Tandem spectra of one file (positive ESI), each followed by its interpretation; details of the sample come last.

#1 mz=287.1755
79.0546 (rel. int. 2) 81.0706 (rel. int. 12)[C6H9+] 95.0860 (rel. int. 10)[C7H11+] 99.0813 (rel. int. 3)[C6H11O+]
123.0806 (rel. int. 3) 147.0917 (rel. int. 77)[C9H11N2+] 287.1753 (rel. int. 100)[C17H23N2O2+ precursor]
Interpretation: C17H23N2O2+; most likely C17H22N2O2 as [M+H]+. No structure assigned. tR 393 s.

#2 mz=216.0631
93.0703 (rel. int. 11)[C7H9+] 97.0651 (rel. int. 5)[C6H9O+] 121.0651 (rel. int. 7)[C8H9O+] 123.0805 (rel. int. 7)[C8H11O+]
124.0763 (rel. int. 7)[C7H10NO+] 125.0603 (rel. int. 16)[C7H9O2+] 138.0916 (rel. int. 5) 139.0751 (rel. int. 10)[C8H11O2+]
151.0759 (rel. int. 7)[C9H11O2+] 152.0704 (rel. int. 8)[C8H10NO2+] 153.0916 (rel. int. 9) 156.1024 (rel. int. 9)
163.0755 (rel. int. 9)[C10H11O2+] 181.0858 (rel. int. 7) 181.1228 (rel. int. 6) 184.0975 (rel. int. 9)
199.0970 (rel. int. 18) 216.0629 (rel. int. 100)[C10H11NNaO3+ precursor]
Interpretation: Best ion formula, uncertain: C10H11NNaO3+. tR 264 s.

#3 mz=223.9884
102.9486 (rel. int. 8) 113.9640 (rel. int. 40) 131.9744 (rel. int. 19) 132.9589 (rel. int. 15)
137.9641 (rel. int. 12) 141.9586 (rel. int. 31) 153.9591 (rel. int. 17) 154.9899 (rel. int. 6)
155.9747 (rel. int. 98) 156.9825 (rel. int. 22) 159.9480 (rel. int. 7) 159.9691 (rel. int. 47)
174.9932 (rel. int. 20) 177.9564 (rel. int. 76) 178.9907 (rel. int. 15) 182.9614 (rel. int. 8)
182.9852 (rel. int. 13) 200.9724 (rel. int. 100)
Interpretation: Reads as inorganic or metal-containing ion. tR 360 s.

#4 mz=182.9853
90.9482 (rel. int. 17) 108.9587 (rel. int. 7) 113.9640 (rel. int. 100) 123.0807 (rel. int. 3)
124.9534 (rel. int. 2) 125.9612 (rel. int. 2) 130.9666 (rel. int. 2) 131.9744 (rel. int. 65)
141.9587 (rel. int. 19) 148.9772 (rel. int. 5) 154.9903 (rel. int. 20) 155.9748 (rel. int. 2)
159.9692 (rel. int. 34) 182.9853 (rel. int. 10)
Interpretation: Reads as inorganic or metal-containing ion. tR 360 s.

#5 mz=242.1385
122.0968 (rel. int. 19)[C8H12N+] 138.0911 (rel. int. 13)[C8H12NO+] 150.0913 (rel. int. 25)[C9H12NO+] 151.0753 (rel. int. 19)[C9H11O2+]
164.1062 (rel. int. 18) 166.0861 (rel. int. 20)[C9H12NO2+] 168.0654 (rel. int. 36)[C8H10NO3+] 168.1020 (rel. int. 13)[C9H14NO2+]
182.0808 (rel. int. 24)[C9H12NO3+] 182.1175 (rel. int. 16)[C10H16NO2+] 192.1021 (rel. int. 28)[C11H14NO2+] 193.0258 (rel. int. 12)
207.1015 (rel. int. 17)[C12H15O3+] 210.0762 (rel. int. 46) 210.1124 (rel. int. 66)[C11H16NO3+] 224.1281 (rel. int. 99)[C12H18NO3+]
225.1120 (rel. int. 22)[C12H17O4+] 242.1385 (rel. int. 100)[C12H20NO4+ precursor]
Interpretation: C12H20NO4+; most likely C12H19NO4 as [M+H]+. No structure assigned. tR 249 s.

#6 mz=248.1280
93.0704 (rel. int. 9)[C7H9+] 107.0859 (rel. int. 10)[C8H11+] 112.0762 (rel. int. 8)[C6H10NO+] 126.0917 (rel. int. 42)[C7H12NO+]
135.0808 (rel. int. 17)[C9H11O+] 147.1165 (rel. int. 13)[C11H15+] 153.0912 (rel. int. 13)[C9H13O2+] 163.0756 (rel. int. 25)[C10H11O2+]
167.1070 (rel. int. 9)[C10H15O2+] 177.0660 (rel. int. 48) 181.0862 (rel. int. 14)[C10H13O3+] 195.1016 (rel. int. 13)[C11H15O3+]
199.0966 (rel. int. 21) 213.1123 (rel. int. 23) 230.1178 (rel. int. 17)[C14H16NO2+] 231.0779 (rel. int. 44)
231.1236 (rel. int. 12) 248.1294 (rel. int. 100)[C14H18NO3+ precursor]
Interpretation: C14H18NO3+; most likely C14H17NO3 as [M+H]+. No structure assigned. tR 257 s.

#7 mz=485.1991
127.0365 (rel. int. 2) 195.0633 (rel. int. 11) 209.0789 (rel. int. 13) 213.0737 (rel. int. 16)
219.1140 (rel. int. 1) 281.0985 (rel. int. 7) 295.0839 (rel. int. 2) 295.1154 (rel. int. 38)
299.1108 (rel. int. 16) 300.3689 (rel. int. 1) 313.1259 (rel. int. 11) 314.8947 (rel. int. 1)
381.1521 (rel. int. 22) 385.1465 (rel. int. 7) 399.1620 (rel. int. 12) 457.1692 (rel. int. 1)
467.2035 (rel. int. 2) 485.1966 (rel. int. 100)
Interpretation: Formula candidates: C21H34NaO11+ (score 0.77, explains 80%). If right, neutral C21H34O11, [M+Na]+. If C21H34NaO11+: assigned ions: 399.1620 C17H28NaO9+, 385.1465 C16H26NaO9+, 381.1521 C17H26NaO8+, 313.1259 C13H22NaO7+, 299.1108 C12H20NaO7+, 295.1154 C13H20NaO6+, 213.0737 C8H14NaO5+, 209.0789 C9H14NaO4+, 195.0633 C8H12NaO4+, 127.0365 C4H8NaO3+. tR 467 s.

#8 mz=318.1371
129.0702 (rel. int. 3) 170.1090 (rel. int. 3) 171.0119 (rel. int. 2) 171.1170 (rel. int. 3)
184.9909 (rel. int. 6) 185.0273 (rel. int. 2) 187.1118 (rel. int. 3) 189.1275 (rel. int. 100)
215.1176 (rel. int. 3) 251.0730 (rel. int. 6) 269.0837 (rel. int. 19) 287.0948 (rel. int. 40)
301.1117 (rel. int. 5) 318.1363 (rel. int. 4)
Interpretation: Losses from the precursor: CH5N to 287.0948. Formula candidates: C14H24NO5S+ (score 0.77, explains 69%); C17H21ClN3O+ (score 0.23, explains 69%). If C14H24NO5S+: fragment formulas: 301.1117 C14H21O5S+, 287.0948 C13H19O5S+, 269.0837 C13H17O4S+, 189.1275 C13H17O+. tR 379 s.

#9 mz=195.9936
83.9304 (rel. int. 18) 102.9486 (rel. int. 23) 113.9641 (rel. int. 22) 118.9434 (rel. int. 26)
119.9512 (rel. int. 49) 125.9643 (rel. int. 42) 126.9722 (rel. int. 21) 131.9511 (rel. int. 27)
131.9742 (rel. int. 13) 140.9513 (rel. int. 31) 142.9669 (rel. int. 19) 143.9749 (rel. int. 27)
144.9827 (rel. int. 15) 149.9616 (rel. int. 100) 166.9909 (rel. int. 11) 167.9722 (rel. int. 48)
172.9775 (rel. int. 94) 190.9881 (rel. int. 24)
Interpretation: Reads as inorganic or metal-containing ion. tR 357 s.

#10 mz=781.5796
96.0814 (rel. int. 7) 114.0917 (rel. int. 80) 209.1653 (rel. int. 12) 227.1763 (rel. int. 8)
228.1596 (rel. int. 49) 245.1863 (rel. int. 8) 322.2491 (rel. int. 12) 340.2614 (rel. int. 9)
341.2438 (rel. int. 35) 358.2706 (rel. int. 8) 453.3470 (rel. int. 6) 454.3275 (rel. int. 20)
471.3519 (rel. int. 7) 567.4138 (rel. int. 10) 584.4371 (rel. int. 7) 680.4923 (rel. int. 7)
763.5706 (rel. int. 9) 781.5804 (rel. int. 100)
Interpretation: Losses from the precursor: H2O to 763.5706. Low-mass fragments fit 114.0917 C6H12NO+, 96.0814 C6H10N+. tR 383 s.

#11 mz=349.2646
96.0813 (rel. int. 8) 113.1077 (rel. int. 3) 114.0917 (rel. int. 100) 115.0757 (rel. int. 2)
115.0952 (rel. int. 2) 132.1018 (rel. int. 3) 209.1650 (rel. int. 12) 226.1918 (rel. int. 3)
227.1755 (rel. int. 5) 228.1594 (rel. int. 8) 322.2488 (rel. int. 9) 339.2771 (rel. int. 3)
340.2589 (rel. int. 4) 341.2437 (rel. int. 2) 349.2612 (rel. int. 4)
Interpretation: Low-mass fragments fit 114.0917 C6H12NO+, 96.0813 C6H10N+. tR 282 s.

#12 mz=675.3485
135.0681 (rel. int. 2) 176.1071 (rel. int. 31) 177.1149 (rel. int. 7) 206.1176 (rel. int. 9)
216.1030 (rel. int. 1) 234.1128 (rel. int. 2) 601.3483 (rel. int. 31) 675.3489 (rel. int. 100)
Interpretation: Losses from the precursor: C2H2O3 to 601.3483. Formula candidates: C35H51N2O11+ (score 0.31, explains 95%). tR 342 s.

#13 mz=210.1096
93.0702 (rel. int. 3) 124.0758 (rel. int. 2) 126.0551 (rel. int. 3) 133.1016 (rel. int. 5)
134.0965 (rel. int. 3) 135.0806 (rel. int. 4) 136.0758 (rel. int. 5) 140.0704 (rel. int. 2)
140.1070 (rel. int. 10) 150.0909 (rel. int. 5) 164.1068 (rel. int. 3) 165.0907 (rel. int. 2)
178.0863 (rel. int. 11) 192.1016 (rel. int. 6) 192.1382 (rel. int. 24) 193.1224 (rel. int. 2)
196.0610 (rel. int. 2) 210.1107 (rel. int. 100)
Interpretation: The ion is C9H17NNaO3+. This ion alone may not settle the call. tR 274 s.

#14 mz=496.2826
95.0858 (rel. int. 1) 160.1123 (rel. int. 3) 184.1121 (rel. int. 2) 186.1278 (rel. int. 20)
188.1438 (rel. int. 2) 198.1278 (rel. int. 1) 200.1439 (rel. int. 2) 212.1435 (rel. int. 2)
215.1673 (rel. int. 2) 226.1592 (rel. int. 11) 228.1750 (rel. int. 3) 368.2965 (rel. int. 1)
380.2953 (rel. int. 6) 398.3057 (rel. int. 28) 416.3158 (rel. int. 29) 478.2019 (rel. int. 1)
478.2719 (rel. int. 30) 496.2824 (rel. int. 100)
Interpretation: Losses from the precursor: H2O to 478.2719, H3PO4 to 398.3057. Formula candidates: C26H43NO6P+ (score 0.81, explains 90%). If C26H43NO6P+: fragments: 478.2719 C26H41NO5P+, 416.3158 C26H42NO3+, 398.3057 C26H40NO2+, 368.2965 C25H38NO+, 228.1750 C16H22N+, 226.1592 C16H20N+, 212.1435 C15H18N+, 200.1439 C14H18N+, 188.1438 C13H18N+, 186.1278 C13H16N+, 184.1121 C13H14N+, 160.1123 C11H14N+. tR 337 s.

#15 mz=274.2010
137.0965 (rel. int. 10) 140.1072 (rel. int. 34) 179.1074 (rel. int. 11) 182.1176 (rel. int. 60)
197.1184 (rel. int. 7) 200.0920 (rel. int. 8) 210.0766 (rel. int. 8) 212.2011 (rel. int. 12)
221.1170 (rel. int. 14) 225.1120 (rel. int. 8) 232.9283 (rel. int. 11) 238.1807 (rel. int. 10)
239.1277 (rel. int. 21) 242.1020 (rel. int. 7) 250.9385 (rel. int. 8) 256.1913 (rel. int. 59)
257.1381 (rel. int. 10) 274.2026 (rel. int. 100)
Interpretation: Best ion formula, uncertain: C14H28NO4+. tR 273 s.

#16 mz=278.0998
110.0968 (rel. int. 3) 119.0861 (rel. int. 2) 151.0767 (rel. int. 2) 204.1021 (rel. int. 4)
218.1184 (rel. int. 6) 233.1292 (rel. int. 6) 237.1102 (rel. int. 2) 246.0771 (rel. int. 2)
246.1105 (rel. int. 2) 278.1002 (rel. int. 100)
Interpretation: The ion is C12H17NNaO5+. This ion alone may not settle the call. tR 283 s.

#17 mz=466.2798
84.0437 (rel. int. 8)[C4H6NO+] 85.0641 (rel. int. 3) 102.0540 (rel. int. 18) 119.0843 (rel. int. 2)
124.0744 (rel. int. 7) 125.0584 (rel. int. 3) 128.0693 (rel. int. 3) 142.0865 (rel. int. 9)[C7H12NO2+]
222.1490 (rel. int. 4)[C13H20NO2+] 234.1488 (rel. int. 10)[C14H20NO2+] 301.1784 (rel. int. 2) 431.2454 (rel. int. 2)
448.2695 (rel. int. 100)[C25H38NO6+] 466.2804 (rel. int. 68)[C25H40NO7+ precursor]
Interpretation: C25H40NO7+; most likely C25H39NO7 as [M+H]+. No structure assigned. tR 472 s.

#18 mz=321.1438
85.9556 (rel. int. 1) 87.0445 (rel. int. 5)[C4H7O2+] 141.0884 (rel. int. 4)[C6H14NaO2+] 146.9818 (rel. int. 72)[C2H5NaO4P+]
150.0552 (rel. int. 2) 203.0437 (rel. int. 16)[C6H13NaO4P+] 221.0550 (rel. int. 26)[C6H15NaO5P+] 237.9426 (rel. int. 2)
321.1433 (rel. int. 100)[C12H27NaO6P+ precursor]
Interpretation: Likely Bis(2-butoxyethyl) hydrogen phosphate, CCCCOCCOP(=O)(O)OCCOCCCC (C12H27O6P, [M+Na]+). Class: Organic phosphoric acids and derivatives. tR 368 s.
Candidates for C12H27O6P [M+Na]+, with the chance of each: Bis(2-butoxyethyl) hydrogen phosphate, CCCCOCCOP(=O)(O)OCCOCCCC: 0.83 | something else: 0.17

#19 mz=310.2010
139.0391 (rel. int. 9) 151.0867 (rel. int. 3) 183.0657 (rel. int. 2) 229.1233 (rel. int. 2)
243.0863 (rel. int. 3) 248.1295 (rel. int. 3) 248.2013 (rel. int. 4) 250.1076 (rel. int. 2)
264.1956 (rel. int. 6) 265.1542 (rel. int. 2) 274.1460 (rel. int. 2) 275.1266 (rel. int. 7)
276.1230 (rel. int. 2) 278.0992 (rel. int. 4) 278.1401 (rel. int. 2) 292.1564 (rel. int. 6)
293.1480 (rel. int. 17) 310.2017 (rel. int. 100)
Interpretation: Best ion formula, uncertain: C17H28NO4+. tR 250 s.

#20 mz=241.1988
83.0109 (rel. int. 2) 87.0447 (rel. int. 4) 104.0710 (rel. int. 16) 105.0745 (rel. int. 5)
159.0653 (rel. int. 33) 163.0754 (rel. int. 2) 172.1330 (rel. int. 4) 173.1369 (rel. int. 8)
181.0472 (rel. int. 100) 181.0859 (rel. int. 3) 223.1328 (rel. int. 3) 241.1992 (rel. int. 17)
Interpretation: The ion is C14H26NO2+. The selected precursor is its M+1 isotope peak. tR 297 s.

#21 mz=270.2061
95.0497 (rel. int. 2)[C6H7O+] 98.0964 (rel. int. 1) 112.1120 (rel. int. 1) 123.0446 (rel. int. 2)[C7H7O2+]
126.1284 (rel. int. 2)[C8H16N+] 178.0872 (rel. int. 2) 189.0916 (rel. int. 2) 193.0864 (rel. int. 2)
207.1019 (rel. int. 2) 217.0865 (rel. int. 2) 234.1849 (rel. int. 6)[C15H24NO+] 235.0963 (rel. int. 4)
235.1335 (rel. int. 4) 235.1934 (rel. int. 2) 252.1958 (rel. int. 36)[C15H26NO2+] 253.1066 (rel. int. 8)
253.1434 (rel. int. 4) 270.2064 (rel. int. 100)[C15H28NO3+ precursor]
Interpretation: Best ion formula, uncertain: C15H28NO3+. tR 298 s.

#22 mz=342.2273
76.0399 (rel. int. 31)[C2H6NO2+] 93.0703 (rel. int. 19)[C7H9+] 95.0860 (rel. int. 63)[C7H11+] 97.1018 (rel. int. 27)[C7H13+]
107.0859 (rel. int. 20)[C8H11+] 109.1016 (rel. int. 18)[C8H13+] 123.0807 (rel. int. 28)[C8H11O+] 125.0962 (rel. int. 42)[C8H13O+]
175.1485 (rel. int. 29)[C13H19+] 182.1177 (rel. int. 38)[C10H16NO2+] 189.1123 (rel. int. 100)[C9H17O4+] 193.1586 (rel. int. 24)[C13H21O+]
200.1286 (rel. int. 27)[C10H18NO3+] 228.1235 (rel. int. 25)[C11H18NO4+] 249.1849 (rel. int. 65)[C16H25O2+] 267.1955 (rel. int. 24)[C16H27O3+]
268.1908 (rel. int. 27)[C15H26NO3+] 324.2174 (rel. int. 18)[C18H30NO4+]
Interpretation: A weak lead: FA 16:2;O2 amide of glycine, C18H31NO5, [M+H]+. tR 493 s.

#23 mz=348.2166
109.1019 (rel. int. 1)[C8H13+] 111.0443 (rel. int. 1)[C6H7O2+] 124.1123 (rel. int. 2)[C8H14N+] 133.1010 (rel. int. 1)[C10H13+]
177.0921 (rel. int. 1)[C11H13O2+] 263.1293 (rel. int. 2) 267.0877 (rel. int. 1) 281.1032 (rel. int. 2)
281.1368 (rel. int. 1) 288.1238 (rel. int. 1) 299.1133 (rel. int. 1) 301.2167 (rel. int. 2)
316.1305 (rel. int. 1) 316.1909 (rel. int. 18)[C19H26NO3+] 319.2265 (rel. int. 4) 330.2076 (rel. int. 2)[C20H28NO3+]
331.1624 (rel. int. 1) 348.2172 (rel. int. 100)[C20H30NO4+ precursor]
Interpretation: C20H30NO4+; most likely C20H29NO4 as [M+H]+. No structure assigned. tR 272 s.

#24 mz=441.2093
93.0702 (rel. int. 1)[C7H9+] 95.0862 (rel. int. 1)[C7H11+] 97.1017 (rel. int. 2)[C7H13+] 107.0864 (rel. int. 1)[C8H11+]
111.0810 (rel. int. 3)[C7H11O+] 115.0759 (rel. int. 3)[C6H11O2+] 116.0791 (rel. int. 1) 139.0757 (rel. int. 1)[C8H11O2+]
175.0965 (rel. int. 1)[C8H15O4+] 189.1125 (rel. int. 2)[C9H17O4+] 197.0786 (rel. int. 10)[C8H14NaO4+] 211.0940 (rel. int. 7)[C9H16NaO4+]
231.1226 (rel. int. 1)[C11H19O5+] 245.1393 (rel. int. 3)[C12H21O5+] 253.1044 (rel. int. 7)[C11H18NaO5+] 267.1201 (rel. int. 12)[C12H20NaO5+]
269.1206 (rel. int. 1) 441.2107 (rel. int. 100)[C20H34NaO9+ precursor]
Interpretation: Best ion formula, uncertain: C20H34NaO9+. tR 485 s.

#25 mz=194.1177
105.0338 (rel. int. 1) 107.0493 (rel. int. 4)[C7H7O+] 111.9688 (rel. int. 1) 116.9496 (rel. int. 1)
123.9700 (rel. int. 1) 135.0441 (rel. int. 47)[C8H7O2+] 141.9704 (rel. int. 3) 147.9670 (rel. int. 2)
149.0599 (rel. int. 3)[C9H9O2+] 170.9729 (rel. int. 2) 170.9847 (rel. int. 1) 176.0704 (rel. int. 1)
194.1179 (rel. int. 100)[C11H16NO2+ precursor]
Interpretation: The ion is C11H16NO2+. This scan alone may not settle the call. tR 359 s.

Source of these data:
Source given for the study: environmental samples
MS platform: Q Exactive
Method: acidic mobile phase
Setting: surface seawater, pier
Material: seawater dissolved organic matter
Title: 2D-DOM I
Tags: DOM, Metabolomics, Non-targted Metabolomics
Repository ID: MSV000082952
